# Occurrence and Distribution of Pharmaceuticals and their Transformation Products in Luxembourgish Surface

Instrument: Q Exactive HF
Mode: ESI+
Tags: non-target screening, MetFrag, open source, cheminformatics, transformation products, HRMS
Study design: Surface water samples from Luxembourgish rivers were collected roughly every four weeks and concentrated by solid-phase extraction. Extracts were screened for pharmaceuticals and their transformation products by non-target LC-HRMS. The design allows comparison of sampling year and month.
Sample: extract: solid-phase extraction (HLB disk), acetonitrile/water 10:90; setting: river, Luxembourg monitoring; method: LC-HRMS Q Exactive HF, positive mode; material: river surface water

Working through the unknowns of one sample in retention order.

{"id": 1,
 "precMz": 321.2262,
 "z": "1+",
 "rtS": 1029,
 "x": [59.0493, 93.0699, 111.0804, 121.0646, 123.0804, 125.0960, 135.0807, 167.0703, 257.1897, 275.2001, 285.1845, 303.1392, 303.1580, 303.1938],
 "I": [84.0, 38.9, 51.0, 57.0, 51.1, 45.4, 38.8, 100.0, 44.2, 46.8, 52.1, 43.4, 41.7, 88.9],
 "label": ["C3H7O+", "C7H9+", "C7H11O+", "C8H9O+", "C8H11O+ (C8H22O5 lost)", "C8H13O+ (C8H20O5 lost)", "C9H11O+ (C7H22O5 lost)", "C9H11O3+ (C7H22O3 lost)", "", "", "", "", "", ""]}
Call: Best ion formula, uncertain: C16H33O6+. This spectrum alone may not be enough to confirm it. (p = 0.67)

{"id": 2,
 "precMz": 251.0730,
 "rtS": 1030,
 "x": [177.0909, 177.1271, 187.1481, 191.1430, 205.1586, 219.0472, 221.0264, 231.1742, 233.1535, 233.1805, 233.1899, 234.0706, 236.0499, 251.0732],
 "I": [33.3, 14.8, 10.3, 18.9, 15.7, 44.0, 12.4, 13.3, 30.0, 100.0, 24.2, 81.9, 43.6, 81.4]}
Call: Precursor loses CH4O to 219.0472.

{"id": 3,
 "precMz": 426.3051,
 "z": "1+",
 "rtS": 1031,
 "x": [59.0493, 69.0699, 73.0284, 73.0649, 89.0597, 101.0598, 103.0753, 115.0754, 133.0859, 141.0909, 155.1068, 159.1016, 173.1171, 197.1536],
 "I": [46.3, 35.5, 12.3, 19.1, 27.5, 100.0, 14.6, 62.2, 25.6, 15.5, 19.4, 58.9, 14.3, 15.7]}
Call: Fragments with one fitting formula: 155.1068 C9H15O2+, 101.0598 C5H9O2+, 89.0597 C4H9O2+, 73.0649 C4H9O+, 73.0284 C3H5O2+, 69.0699 C5H9+, 59.0493 C3H7O+. Often a marker: 89.0597 (polyethylene glycol unit); isomers are possible. Candidate ion formulas, none certain: C20H44NO8+, score 0.49.

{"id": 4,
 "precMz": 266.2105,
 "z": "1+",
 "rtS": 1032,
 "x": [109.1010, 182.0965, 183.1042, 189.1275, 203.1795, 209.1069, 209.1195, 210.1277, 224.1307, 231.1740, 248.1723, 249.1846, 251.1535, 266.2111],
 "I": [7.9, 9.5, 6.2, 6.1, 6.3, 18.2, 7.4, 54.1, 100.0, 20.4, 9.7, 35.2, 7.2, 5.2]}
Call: Best ion formula, uncertain: C16H28NO2+. Some main peaks are unassigned, so the spectrum may be mixed.

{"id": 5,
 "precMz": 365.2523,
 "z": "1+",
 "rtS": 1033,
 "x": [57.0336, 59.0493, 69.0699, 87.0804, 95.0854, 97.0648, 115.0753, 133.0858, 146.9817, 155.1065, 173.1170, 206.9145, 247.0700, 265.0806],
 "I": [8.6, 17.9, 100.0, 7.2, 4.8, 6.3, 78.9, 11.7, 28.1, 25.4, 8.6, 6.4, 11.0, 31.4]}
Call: Fragments with one fitting formula: 69.0699 C5H9+, 59.0493 C3H7O+, 57.0336 C3H5O+.

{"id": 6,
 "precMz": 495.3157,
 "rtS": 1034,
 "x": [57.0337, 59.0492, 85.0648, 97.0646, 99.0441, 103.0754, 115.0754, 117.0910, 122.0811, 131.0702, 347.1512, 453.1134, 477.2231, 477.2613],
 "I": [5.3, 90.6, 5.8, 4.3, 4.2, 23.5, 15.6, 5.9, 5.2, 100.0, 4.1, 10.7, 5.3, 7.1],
 "label": ["C3H5O+", "C3H7O+", "C5H9O+", "C6H9O+", "C5H7O2+", "C5H11O2+", "C6H11O2+", "C6H13O2+", "", "C6H11O3+", "", "", "", ""]}
Call: Best ion formula, uncertain: C24H47O10+. This ion alone may not settle the call. (p = 0.51)

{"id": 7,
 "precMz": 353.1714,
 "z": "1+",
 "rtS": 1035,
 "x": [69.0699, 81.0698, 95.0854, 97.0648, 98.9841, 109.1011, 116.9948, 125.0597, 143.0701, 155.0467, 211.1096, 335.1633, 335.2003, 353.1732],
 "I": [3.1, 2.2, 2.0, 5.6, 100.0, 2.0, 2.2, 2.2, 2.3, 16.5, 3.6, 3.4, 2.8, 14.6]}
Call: Candidate ion formulas, none certain: C15H30O7P+, score 0.73; C20H26NaO4+, score 0.10. The first would be C15H29O7P as [M+H]+. Assuming C15H30O7P+: fragments: 155.0467 C4H12O4P+, 98.9841 H4O4P+, 97.0648 C6H9O+.

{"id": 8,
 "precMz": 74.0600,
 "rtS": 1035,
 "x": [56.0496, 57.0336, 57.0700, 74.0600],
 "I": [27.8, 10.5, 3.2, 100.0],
 "label": ["C3H6N+ (H2O lost)", "C3H5O+ (NH3 lost)", "", "C3H8NO+ (precursor)"]}
Call: C3H8NO+; most likely C3H7NO as [M+H]+. No structure assigned. (p = 0.92).
Candidates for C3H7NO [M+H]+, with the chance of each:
- Aminoacetone, CC(=O)CN: 0.32
- not listed: 0.68

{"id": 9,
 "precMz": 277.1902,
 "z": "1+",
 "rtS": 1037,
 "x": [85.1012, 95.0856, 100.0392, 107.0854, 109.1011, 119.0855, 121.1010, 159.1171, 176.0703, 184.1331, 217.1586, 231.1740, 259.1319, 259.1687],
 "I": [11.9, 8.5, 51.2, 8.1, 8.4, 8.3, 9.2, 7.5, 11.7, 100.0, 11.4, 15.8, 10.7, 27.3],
 "label": ["C6H13+ (C10H12N2O2 lost)", "C7H11+ (C9H14N2O2 lost)", "C4H6NO2+ (C12H19N lost)", "C8H11+ (C8H14N2O2 lost)", "C8H13+ (C8H12N2O2 lost)", "C9H11+ (C7H14N2O2 lost)", "C9H13+ (C7H12N2O2 lost)", "C12H15+ (C4H10N2O2 lost)", "C10H10NO2+ (C6H15N lost)", "C10H18NO2+ (C6H7N lost)", "C15H21O+ (CH4N2O lost)", "", "", ""]}
Call: C16H25N2O2+; most likely C16H24N2O2 as [M+H]+. No structure assigned. Likely class: Benzene and substituted derivatives. (p = 0.80).
Candidates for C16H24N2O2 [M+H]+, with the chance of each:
- N-hexyl-N'-phenylbutanediamide, CCCCCCNC(=O)CCC(=O)Nc1ccccc1: 0.31
- not listed: 0.69

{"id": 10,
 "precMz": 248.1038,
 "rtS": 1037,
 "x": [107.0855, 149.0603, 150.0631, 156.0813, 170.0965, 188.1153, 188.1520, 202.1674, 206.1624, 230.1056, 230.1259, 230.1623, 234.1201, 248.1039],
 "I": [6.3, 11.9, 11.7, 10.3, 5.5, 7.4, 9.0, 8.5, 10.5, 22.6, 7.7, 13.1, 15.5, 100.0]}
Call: The ion is C15H15NNaO+. This ion alone may not settle the call.

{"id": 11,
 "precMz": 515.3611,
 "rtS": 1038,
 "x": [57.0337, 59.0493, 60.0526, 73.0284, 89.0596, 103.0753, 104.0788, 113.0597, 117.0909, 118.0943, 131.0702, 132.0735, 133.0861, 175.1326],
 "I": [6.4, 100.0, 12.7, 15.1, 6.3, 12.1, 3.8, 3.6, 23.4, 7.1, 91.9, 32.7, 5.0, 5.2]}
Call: Best ion formula, uncertain: C24H52NO10+. The selected precursor is its M+1 isotope peak. (p = 0.68)

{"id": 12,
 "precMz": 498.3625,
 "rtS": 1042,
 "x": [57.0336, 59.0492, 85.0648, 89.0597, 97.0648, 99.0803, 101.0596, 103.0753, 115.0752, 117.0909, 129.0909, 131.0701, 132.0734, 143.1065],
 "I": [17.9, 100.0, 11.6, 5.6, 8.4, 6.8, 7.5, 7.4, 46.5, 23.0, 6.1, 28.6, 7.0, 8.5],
 "label": ["C3H5O+", "C3H7O+", "C5H9O+", "C4H9O2+", "C6H9O+", "C6H11O+", "C5H9O2+", "C5H11O2+", "C6H11O2+", "C6H13O2+", "C7H13O2+", "C6H11O3+", "", "C8H15O2+"]}
Call: C24H52NO9+; most likely C24H48O9 as [M+NH4]+. No structure assigned. Likely class: Organooxygen compounds. (p = 0.83)

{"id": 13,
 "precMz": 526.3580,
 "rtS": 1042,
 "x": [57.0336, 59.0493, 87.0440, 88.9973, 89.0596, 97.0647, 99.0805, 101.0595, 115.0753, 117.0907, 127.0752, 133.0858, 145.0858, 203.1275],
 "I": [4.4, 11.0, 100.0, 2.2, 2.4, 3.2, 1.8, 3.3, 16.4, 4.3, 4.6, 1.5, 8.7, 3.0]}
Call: Candidate ion formulas, none certain: C25H52NO10+, score 0.73. The first would be C25H48O10 as [M+NH4]+. Assuming C25H52NO10+: assigned ions: 145.0858 C7H13O3+, 127.0752 C7H11O2+, 117.0907 C6H13O2+, 115.0753 C6H11O2+, 87.0440 C4H7O2+, 59.0493 C3H7O+, 57.0336 C3H5O+.

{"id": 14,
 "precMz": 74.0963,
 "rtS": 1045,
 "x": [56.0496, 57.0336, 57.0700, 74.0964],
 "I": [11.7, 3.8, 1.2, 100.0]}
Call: Best ion formula, uncertain: C4H12N+.

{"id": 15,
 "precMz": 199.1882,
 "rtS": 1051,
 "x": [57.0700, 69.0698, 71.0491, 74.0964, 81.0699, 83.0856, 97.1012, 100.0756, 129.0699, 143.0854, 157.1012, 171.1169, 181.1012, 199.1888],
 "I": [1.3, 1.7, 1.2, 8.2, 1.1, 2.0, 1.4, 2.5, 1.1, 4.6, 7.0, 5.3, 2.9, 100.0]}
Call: Fragments with one fitting formula: 74.0964 C4H12N+.

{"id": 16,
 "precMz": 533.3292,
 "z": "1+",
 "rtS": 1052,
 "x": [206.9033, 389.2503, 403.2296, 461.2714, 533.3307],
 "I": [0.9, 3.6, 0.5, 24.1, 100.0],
 "label": ["", "C18H38NaO7+ (C7H12O3 lost)", "", "C21H42NaO9+ (C4H8O lost)", "C25H50NaO10+ (precursor)"]}
Call: C25H50NaO10+; most likely C25H50O10 as [M+Na]+. No structure assigned. This ion alone may not settle the call. (p = 0.81)

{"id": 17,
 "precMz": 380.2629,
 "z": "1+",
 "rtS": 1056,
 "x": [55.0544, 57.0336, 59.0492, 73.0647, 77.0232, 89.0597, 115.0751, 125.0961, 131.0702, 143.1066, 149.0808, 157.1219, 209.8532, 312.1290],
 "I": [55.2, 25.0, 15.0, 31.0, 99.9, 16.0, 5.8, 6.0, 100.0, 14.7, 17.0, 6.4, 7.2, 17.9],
 "label": ["C4H7+", "C3H5O+", "C3H7O+", "C4H9O+", "C2H5O3+", "C4H9O2+", "C6H11O2+", "C8H13O+", "C6H11O3+", "C8H15O2+", "C6H13O4+", "C9H17O2+", "", ""]}
Call: C18H38NO7+; most likely C18H34O7 as [M+NH4]+. No structure assigned. (p = 0.90)

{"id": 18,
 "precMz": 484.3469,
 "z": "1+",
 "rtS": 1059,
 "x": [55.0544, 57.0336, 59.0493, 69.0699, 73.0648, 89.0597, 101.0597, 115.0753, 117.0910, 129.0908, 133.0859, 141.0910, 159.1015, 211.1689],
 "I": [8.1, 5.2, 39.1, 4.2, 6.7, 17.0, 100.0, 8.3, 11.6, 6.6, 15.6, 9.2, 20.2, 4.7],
 "label": ["C4H7+", "C3H5O+", "C3H7O+", "C5H9+", "C4H9O+", "C4H9O2+", "C5H9O2+", "C6H11O2+", "C6H13O2+", "C7H13O2+", "C6H13O3+", "C8H13O2+", "C8H15O3+", "C13H23O2+"]}
Call: C23H50NO9+; most likely C23H46O9 as [M+NH4]+. No structure assigned. (p = 0.90)

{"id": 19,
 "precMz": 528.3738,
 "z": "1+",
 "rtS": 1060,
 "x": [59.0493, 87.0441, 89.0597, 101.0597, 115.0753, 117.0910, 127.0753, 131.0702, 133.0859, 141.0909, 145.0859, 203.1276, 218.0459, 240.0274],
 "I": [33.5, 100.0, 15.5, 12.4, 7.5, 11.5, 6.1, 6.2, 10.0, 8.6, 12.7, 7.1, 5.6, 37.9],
 "label": ["C3H7O+", "C4H7O2+", "C4H9O2+", "C5H9O2+", "C6H11O2+", "C6H13O2+", "C7H11O2+", "C6H11O3+", "C6H13O3+", "C8H13O2+", "C7H13O3+", "C10H19O4+", "", ""]}
Call: C25H54NO10+; most likely C25H50O10 as [M+NH4]+. No structure assigned. (p = 0.81)

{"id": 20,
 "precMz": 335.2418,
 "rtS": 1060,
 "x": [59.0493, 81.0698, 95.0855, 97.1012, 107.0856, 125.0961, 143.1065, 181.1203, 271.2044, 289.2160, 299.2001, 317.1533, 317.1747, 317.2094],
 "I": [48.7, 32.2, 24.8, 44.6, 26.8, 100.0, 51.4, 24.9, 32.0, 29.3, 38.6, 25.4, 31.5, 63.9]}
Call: Fragments with one fitting formula: 107.0856 C8H11+, 97.1012 C7H13+, 95.0855 C7H11+, 81.0698 C6H9+, 59.0493 C3H7O+.

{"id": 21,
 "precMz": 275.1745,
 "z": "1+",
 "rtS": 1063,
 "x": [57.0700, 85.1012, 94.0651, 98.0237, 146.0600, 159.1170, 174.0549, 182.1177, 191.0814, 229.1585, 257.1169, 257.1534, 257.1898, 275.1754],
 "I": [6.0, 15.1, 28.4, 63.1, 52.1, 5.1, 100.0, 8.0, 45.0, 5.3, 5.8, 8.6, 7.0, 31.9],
 "label": ["C4H9+", "C6H13+ (C10H10N2O2 lost)", "C6H8N+ (C10H15NO2 lost)", "C4H4NO2+ (C12H19N lost)", "C9H8NO+ (C7H15NO lost)", "C12H15+ (C4H8N2O2 lost)", "C10H8NO2+ (C6H15N lost)", "C10H16NO2+ (C6H7N lost)", "C10H11N2O2+ (C6H12 lost)", "", "", "", "", "C16H23N2O2+ (precursor)"]}
Call: C16H23N2O2+; most likely C16H22N2O2 as [M+H]+. No structure assigned. (p = 0.77)

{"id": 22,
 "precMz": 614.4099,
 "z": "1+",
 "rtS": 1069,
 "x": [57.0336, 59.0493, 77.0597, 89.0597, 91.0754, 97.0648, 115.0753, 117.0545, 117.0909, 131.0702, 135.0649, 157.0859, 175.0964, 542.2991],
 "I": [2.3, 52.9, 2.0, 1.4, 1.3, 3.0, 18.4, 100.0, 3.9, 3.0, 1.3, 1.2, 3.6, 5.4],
 "label": ["", "C3H7O+", "", "", "", "", "C6H11O2+", "C5H9O3+", "", "", "", "", "", ""]}
Call: C29H60NO12+; most likely C29H56O12 as [M+NH4]+. No structure assigned. (p = 0.83)

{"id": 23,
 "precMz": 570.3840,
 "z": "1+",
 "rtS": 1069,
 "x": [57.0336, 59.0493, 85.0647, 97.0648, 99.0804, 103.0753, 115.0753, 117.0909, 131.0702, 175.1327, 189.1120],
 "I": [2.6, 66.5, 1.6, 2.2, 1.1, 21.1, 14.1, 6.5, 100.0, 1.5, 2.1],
 "label": ["", "C3H7O+", "", "", "", "C5H11O2+", "C6H11O2+", "C6H13O2+", "C6H11O3+", "", ""]}
Call: Best ion formula, uncertain: C27H56NO11+. (p = 0.76)

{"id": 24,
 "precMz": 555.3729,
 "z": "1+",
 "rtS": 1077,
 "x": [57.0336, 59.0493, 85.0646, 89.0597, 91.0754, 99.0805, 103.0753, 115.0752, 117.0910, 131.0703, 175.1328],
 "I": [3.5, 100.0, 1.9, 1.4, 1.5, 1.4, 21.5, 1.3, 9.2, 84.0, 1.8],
 "label": ["", "C3H7O+", "", "", "", "", "C5H11O2+", "", "C6H13O2+", "C6H11O3+", ""]}
Call: Best ion formula, uncertain: C27H55O11+. This ion alone may not settle the call. (p = 0.86)

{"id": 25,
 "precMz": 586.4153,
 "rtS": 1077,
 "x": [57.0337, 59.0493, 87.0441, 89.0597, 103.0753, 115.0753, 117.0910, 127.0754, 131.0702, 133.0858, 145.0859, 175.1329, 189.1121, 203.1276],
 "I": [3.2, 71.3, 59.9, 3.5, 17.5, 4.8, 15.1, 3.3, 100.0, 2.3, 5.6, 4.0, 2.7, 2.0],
 "label": ["", "C3H7O+", "C4H7O2+", "", "C5H11O2+", "C6H11O2+", "C6H13O2+", "", "C6H11O3+", "", "C7H13O3+", "", "", ""]}
Call: Best ion formula, uncertain: C28H60NO11+. (p = 0.77)

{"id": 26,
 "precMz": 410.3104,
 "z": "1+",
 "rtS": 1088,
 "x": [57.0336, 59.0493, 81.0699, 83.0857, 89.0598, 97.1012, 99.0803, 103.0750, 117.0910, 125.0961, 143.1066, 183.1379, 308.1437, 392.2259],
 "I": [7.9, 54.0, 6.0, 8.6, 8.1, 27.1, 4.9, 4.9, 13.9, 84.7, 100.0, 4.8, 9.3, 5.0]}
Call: Fragments with one fitting formula: 97.1012 C7H13+, 89.0598 C4H9O2+, 83.0857 C6H11+, 81.0699 C6H9+, 59.0493 C3H7O+, 57.0336 C3H5O+. Candidate ion formulas, none certain: C20H44NO7+, score 0.50.

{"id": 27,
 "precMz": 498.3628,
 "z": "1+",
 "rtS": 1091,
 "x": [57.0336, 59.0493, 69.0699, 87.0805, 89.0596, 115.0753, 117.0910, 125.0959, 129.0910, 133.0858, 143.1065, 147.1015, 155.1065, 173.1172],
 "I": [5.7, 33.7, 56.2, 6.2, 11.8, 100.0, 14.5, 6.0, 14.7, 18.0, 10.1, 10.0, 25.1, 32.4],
 "label": ["C3H5O+", "C3H7O+", "C5H9+", "C5H11O+", "C4H9O2+", "C6H11O2+", "C6H13O2+", "C8H13O+", "C7H13O2+", "C6H13O3+", "C8H15O2+", "C7H15O3+", "C9H15O2+", "C9H17O3+"]}
Call: Best ion formula, uncertain: C24H52NO9+. This spectrum alone may not be enough to confirm it. (p = 0.69)

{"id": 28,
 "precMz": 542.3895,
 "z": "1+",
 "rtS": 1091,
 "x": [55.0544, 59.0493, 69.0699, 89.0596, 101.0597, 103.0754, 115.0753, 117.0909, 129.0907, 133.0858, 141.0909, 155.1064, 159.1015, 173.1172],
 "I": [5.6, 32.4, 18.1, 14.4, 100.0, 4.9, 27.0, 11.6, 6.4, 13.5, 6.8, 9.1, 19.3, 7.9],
 "label": ["C4H7+", "C3H7O+", "C5H9+", "C4H9O2+", "C5H9O2+", "C5H11O2+", "C6H11O2+", "C6H13O2+", "C7H13O2+", "C6H13O3+", "C8H13O2+", "C9H15O2+", "C8H15O3+", "C9H17O3+"]}
Call: Best ion formula, uncertain: C26H56NO10+. (p = 0.57)

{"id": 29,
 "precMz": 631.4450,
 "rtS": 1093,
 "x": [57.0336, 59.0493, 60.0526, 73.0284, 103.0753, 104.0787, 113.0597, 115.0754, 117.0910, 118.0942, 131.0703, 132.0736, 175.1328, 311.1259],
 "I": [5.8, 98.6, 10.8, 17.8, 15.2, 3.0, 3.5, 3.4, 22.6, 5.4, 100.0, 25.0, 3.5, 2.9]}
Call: C30H64NO12+; most likely C30H60O12 as [M+NH4]+. No structure assigned. The selected precursor is its M+1 isotope peak. (p = 0.78)
